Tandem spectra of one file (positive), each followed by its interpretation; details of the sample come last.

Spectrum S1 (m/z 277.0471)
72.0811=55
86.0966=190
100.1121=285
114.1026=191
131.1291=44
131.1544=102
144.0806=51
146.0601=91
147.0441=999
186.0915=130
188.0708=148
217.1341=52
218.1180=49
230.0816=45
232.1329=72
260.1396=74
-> Low-mass fragments fit 144.0806 C10H10N+, 86.0966 C5H12N+, 72.0811 C4H10N+. Formula: undetermined. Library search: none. RT 1.8 min.

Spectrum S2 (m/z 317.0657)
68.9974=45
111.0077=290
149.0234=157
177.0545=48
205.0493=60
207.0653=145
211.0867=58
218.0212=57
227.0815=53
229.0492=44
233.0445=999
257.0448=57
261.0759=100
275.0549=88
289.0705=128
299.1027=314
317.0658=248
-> Precursor loses CO to 289.0705. Assigned ions: 233.0445 C12H9O5+, 149.0234 C8H5O3+, 111.0077 C5H3O3+. Tentative composition C16H13O7+. Estimated probability 0.69. RT 1.8 min.

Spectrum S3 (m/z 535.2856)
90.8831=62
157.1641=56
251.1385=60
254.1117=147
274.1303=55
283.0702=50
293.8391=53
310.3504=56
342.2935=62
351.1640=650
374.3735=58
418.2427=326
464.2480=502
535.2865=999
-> Likely formula C23H40N6O7 ([M+Na]+, ion C23H40N6NaO7+). This ion alone may not settle the call. Estimated probability 0.72. RT 1.8 min.

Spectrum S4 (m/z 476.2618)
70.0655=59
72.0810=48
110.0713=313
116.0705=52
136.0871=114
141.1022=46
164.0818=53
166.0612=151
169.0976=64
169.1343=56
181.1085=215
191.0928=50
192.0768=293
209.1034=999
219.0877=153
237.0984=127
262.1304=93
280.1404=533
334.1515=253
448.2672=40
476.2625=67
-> Likely formula C22H33N7O5 ([M+H]+, ion C22H34N7O5+). Estimated probability 0.86. RT 1.9 min.
Ranked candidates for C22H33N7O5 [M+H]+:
- CC1NC(=O)C(Cc2cnc[nH]2)NC(=O)CN(C)C(=O)C(C(C)C)NC(=O)C2CCCN2C1=O (in silico) (7%)
- CC1NC(=O)C(C(C)C)NC(=O)C2CCCN2C(=O)C(C)NC(=O)C(Cc2cnc[nH]2)NC1=O (in silico) (4%)
- other (89%)

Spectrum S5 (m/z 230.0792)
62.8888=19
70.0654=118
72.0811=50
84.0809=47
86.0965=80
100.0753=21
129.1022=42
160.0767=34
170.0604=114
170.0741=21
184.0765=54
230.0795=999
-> Low-mass fragments fit 100.0753 C5H10NO+, 86.0965 C5H12N+, 84.0809 C5H10N+, 72.0811 C4H10N+, 70.0654 C4H8N+. Commonly read as 86.0965 (leucine or isoleucine immonium), 84.0809 (lysine or pipecolate immonium), 70.0654 (proline immonium), though other structures fit. Formula: undetermined. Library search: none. RT 1.9 min.

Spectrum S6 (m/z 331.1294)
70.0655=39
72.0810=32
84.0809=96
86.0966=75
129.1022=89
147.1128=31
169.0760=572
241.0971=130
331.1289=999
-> Precursor loses C6H10O5 to 169.0760. Low-mass fragments fit 147.1128 C6H15N2O2+, 129.1022 C6H13N2O+, 86.0966 C5H12N+, 84.0809 C5H10N+, 72.0810 C4H10N+, 70.0655 C4H8N+. Commonly read as 84.0809 (lysine or pipecolate immonium), though other structures fit. Ranked ion formulas (unconfirmed): C17H19N2O5+, score 0.29. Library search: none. RT 1.9 min.

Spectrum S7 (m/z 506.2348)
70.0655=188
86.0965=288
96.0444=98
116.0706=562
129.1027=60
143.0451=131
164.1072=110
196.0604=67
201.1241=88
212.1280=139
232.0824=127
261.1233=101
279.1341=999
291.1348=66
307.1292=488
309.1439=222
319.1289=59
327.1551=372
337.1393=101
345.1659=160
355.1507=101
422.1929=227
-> Likely formula C21H35N3O11 ([M+H]+, ion C21H36N3O11+). Estimated probability 0.89. RT 2.0 min.
Ranked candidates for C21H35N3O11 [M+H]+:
- CC(C)CC(NC(=O)C(CC(=O)O)NCC(=O)C(O)C(O)C(O)CO)C(=O)N1CCCC1C(=O)O (in silico) (8%)
- CCC(C)C(NC(=O)C(CC(=O)O)NCC(=O)C(O)C(O)C(O)CO)C(=O)N1CCCC1C(=O)O (in silico) (4%)
- other (88%)

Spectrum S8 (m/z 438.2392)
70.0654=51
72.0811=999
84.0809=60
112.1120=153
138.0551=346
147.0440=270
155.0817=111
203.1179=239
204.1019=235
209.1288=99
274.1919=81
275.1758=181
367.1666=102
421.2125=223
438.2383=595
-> Precursor loses NH3 to 421.2125. Fragment formulas: 421.2125 C25H29N2O4+, 204.1019 C12H14NO2+, 203.1179 C12H15N2O+, 147.0440 C9H7O2+, 138.0551 C7H8NO2+, 72.0811 C4H10N+. Tentative composition C25H32N3O4+. Estimated probability 0.86. RT 2.0 min.
Ranked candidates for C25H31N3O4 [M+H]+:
- NCCCCNCCCN(C(=O)C=Cc1ccc(O)cc1)C(=O)C=Cc1ccc(O)cc1 (13%)
- Dicoumaroyl Spermidine, O=C(C=Cc1ccc(O)cc1)NCCCCNCCCNC(=O)C=Cc1ccc(O)cc1 (4%)
- other (83%)

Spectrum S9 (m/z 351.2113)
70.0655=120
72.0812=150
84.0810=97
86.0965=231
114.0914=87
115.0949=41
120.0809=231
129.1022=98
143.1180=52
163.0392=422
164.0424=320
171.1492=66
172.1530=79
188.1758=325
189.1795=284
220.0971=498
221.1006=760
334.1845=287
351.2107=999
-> Precursor loses NH3 to 334.1845. Likely formula C18H27N3O4 ([M+H]+, ion C18H28N3O4+). What was isolated is the M+1 isotope of that ion. Estimated probability 0.87. RT 2.0 min.

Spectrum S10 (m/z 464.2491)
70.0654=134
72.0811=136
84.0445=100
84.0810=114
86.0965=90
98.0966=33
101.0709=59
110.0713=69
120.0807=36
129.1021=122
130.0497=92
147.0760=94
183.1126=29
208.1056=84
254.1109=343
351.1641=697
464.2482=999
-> Fragments: 351.1641 C14H24N4NaO5+, 254.1109 C9H17N3NaO4+. Tentative composition C20H35N5NaO6+. Estimated probability 0.58. RT 2.2 min.

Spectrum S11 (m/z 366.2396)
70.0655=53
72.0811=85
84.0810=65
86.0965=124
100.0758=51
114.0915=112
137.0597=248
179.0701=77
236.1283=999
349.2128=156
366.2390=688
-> Precursor loses NH3 to 349.2128. Peaks explained: 349.2128 C19H29N2O4+, 236.1283 C13H18NO3+, 137.0597 C8H9O2+. Likely formula C19H31N3O4 ([M+H]+, ion C19H32N3O4+). Estimated probability 0.89. RT 2.2 min.
Ranked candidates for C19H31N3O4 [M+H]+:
- COc1cc(CCC(=O)NCCCNCCCCNC(C)=O)ccc1O (in silico) (13%)
- COc1cc(CCC(=O)NCCCCNCCCNC(C)=O)ccc1O (in silico) (4%)
- other (83%)

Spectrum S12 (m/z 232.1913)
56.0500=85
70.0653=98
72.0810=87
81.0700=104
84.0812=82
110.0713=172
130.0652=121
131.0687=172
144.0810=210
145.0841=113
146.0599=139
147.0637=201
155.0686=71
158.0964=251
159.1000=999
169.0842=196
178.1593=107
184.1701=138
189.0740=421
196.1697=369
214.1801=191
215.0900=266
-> Precursor loses H2O to 214.1801, 2 H2O to 196.1697, 3 H2O to 178.1593. Tentative composition C12H26NO3+. This spectrum alone may not be enough to confirm it. Some main peaks are unassigned, so the spectrum may be mixed. RT 2.2 min.

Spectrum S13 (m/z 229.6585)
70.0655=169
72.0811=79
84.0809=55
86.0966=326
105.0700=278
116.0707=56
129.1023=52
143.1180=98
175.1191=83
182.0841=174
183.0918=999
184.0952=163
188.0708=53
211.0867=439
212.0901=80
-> Formula: undetermined. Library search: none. RT 2.2 min.

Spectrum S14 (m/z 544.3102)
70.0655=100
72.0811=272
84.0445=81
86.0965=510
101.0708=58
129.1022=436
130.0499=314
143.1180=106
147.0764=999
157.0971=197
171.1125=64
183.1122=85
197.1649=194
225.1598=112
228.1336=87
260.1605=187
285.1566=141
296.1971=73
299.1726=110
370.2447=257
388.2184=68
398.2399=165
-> Low-mass fragments fit 157.0971 C7H13N2O2+, 147.0764 C5H11N2O3+, 143.1180 C7H15N2O+, 130.0499 C5H8NO3+, 129.1022 C6H13N2O+, 86.0965 C5H12N+, 72.0811 C4H10N+, 70.0655 C4H8N+. Commonly read as 86.0965 (leucine or isoleucine immonium), though other structures fit. Formula: undetermined. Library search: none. RT 2.2 min.

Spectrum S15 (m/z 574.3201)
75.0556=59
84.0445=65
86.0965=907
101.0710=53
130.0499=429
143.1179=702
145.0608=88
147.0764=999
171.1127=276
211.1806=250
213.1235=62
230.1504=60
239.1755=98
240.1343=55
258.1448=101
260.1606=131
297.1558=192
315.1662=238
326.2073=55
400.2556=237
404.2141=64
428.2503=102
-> Low-mass fragments fit 171.1127 C8H15N2O2+, 147.0764 C5H11N2O3+, 145.0608 C5H9N2O3+, 143.1179 C7H15N2O+, 130.0499 C5H8NO3+, 86.0965 C5H12N+, 84.0445 C4H6NO+, 75.0556 C2H7N2O+. Commonly read as 86.0965 (leucine or isoleucine immonium), though other structures fit. Ranked ion formulas (unconfirmed): C24H44N7O9+, score 0.14. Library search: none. RT 2.3 min.

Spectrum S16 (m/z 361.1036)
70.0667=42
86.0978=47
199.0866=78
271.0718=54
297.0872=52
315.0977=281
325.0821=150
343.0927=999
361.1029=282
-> Precursor loses H2O to 343.0927, 2 H2O to 325.0821, CH2O2 to 315.0977. Tentative composition C12H22N2NaO7S+. This ion alone may not settle the call. Estimated probability 0.53. RT 2.3 min.

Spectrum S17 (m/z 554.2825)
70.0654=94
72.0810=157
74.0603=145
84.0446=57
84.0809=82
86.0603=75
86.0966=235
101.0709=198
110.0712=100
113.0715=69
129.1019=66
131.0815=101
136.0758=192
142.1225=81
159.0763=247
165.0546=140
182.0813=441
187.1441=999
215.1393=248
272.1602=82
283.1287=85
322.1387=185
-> Assigned ions: 215.1393 C10H19N2O3+, 187.1441 C9H19N2O2+, 182.0813 C9H12NO3+. Tentative composition C25H40N5O9+. Estimated probability 0.79. RT 2.3 min.

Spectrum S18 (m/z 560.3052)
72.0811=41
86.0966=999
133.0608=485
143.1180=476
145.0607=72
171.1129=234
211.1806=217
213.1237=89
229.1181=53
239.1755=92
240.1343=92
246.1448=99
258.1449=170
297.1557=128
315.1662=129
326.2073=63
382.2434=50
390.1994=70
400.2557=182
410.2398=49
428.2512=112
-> Tentative composition C23H42N7O9+. This spectrum alone may not be enough to confirm it. Estimated probability 0.53. RT 2.3 min.

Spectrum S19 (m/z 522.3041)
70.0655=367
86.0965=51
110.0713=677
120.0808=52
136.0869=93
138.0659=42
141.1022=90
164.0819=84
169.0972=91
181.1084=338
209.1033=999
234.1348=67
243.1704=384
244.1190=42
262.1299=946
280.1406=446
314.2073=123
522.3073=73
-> Low-mass fragments fit 169.0972 C8H13N2O2+, 141.1022 C7H13N2O+, 136.0869 C7H10N3+, 120.0808 C8H10N+, 110.0713 C5H8N3+, 86.0965 C5H12N+, 70.0655 C4H8N+. Commonly read as 110.0713 (histidine immonium), 70.0655 (proline immonium), though other structures fit. Formula: undetermined. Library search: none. RT 2.4 min.

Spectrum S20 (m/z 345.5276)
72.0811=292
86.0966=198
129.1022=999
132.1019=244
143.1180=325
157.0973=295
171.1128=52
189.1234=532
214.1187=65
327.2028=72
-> Low-mass fragments fit 143.1180 C7H15N2O+, 132.1019 C6H14NO2+, 129.1022 C6H13N2O+, 86.0966 C5H12N+, 72.0811 C4H10N+. Commonly read as 86.0966 (leucine or isoleucine immonium), though other structures fit. Formula: undetermined. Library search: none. RT 2.4 min.

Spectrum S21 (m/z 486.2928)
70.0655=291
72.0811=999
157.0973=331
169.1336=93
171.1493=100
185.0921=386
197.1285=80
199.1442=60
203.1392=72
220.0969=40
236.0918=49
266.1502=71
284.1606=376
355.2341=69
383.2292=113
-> Tentative composition C22H40N5O7+. This ion alone may not settle the call. Estimated probability 0.70. RT 2.5 min.

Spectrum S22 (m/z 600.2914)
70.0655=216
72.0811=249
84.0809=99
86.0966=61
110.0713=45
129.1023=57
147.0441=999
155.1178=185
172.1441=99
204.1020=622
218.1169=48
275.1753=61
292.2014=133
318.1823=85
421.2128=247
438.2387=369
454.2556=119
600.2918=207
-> Precursor loses C6H10O5 to 438.2387. Fragments: 438.2387 C25H32N3O4+, 204.1020 C12H14NO2+, 147.0441 C9H7O2+. Tentative composition C31H42N3O9+. Estimated probability 0.59. RT 2.5 min.

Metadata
Source given for the study: environmental samples
Instrument: Q Exactive
This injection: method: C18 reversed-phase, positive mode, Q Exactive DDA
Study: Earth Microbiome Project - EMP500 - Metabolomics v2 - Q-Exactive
